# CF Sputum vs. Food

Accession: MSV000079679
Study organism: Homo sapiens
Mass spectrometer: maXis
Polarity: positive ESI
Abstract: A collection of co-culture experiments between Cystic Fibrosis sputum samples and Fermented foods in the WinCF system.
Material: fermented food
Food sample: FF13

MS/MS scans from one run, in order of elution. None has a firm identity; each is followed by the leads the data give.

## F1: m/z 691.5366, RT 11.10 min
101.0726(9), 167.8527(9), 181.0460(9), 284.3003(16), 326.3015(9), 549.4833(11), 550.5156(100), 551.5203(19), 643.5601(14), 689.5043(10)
Ion formula probably C37H76N2O7P+. A better scan would help confirm this.

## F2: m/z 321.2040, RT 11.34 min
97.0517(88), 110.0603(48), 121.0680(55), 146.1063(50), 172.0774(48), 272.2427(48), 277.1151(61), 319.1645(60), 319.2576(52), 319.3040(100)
Small ions: 110.0603 C6H8NO+. No formula scored well. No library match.

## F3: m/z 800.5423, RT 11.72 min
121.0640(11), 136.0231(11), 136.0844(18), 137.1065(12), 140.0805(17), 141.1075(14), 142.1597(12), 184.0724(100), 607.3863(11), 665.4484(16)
Ion formula probably C43H79NO10P+. Confidence 0.60.
Fragment ions: 142.1597: C9H20N+ | 121.0640: C8H9O+

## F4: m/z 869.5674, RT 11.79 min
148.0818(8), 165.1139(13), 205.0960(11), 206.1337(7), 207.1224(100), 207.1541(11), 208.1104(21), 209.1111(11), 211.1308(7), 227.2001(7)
No formula scored well. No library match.

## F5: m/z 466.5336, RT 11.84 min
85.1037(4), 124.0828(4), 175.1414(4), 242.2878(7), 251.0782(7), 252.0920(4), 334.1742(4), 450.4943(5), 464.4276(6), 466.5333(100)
Ion formula probably C32H68N+. A better scan would help confirm this.

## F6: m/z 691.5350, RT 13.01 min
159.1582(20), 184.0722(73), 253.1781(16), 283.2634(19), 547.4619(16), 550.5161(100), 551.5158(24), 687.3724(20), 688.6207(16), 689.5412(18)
Ion formula probably C37H76N2O7P+. A better scan would help confirm this.

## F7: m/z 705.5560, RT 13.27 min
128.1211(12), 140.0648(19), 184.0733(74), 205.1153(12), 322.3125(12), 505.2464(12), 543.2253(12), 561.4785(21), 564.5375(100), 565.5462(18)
Ion formula probably C38H78N2O7P+. Confidence 0.53.
Fragment ions: 564.5375: C36H70NO3+ | 322.3125: C21H40NO+
